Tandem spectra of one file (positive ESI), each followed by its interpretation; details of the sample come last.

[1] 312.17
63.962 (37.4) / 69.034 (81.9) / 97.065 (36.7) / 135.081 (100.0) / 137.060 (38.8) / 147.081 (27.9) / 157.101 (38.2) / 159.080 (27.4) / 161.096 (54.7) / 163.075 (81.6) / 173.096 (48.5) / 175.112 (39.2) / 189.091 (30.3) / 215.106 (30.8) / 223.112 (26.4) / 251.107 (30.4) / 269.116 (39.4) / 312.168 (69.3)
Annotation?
By mass alone: 157.101 C12H13+, 135.081 C9H11O+, 97.065 C6H9O+, 69.034 C4H5O+. RT = 261 s

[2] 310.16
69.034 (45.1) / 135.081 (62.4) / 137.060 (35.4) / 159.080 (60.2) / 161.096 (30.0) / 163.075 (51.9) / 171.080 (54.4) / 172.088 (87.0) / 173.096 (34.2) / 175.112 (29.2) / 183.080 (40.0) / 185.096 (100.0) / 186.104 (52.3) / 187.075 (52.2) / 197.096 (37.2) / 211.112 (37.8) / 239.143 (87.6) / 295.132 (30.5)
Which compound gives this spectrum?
By mass alone: 135.081 C9H11O+, 69.034 C4H5O+. RT = 262 s

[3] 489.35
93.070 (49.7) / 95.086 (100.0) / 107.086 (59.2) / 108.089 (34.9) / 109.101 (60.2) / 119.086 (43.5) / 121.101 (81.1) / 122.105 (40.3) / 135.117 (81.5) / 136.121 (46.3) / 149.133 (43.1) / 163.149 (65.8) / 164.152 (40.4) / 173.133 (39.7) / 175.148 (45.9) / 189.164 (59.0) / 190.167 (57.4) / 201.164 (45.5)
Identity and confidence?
By mass alone: 173.133 C13H17+, 163.149 C12H19+, 149.133 C11H17+, 119.086 C9H11+, 109.101 C8H13+, 107.086 C8H11+, 95.086 C7H11+, 93.070 C7H9+. RT = 252 s

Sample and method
Species: Euphorbiaceae
Instrument: Q-Exactive Plus
Preparation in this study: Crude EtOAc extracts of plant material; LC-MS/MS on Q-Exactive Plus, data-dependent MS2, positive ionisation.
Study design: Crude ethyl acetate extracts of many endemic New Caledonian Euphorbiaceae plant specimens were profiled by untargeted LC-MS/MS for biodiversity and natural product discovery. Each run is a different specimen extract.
Material: plant crude extract
Setting: New Caledonia
Extract: ethyl acetate
Method: Q-Exactive Plus, ddMS2, positive mode
Study: New Caledonian Euphorbiaceae part2
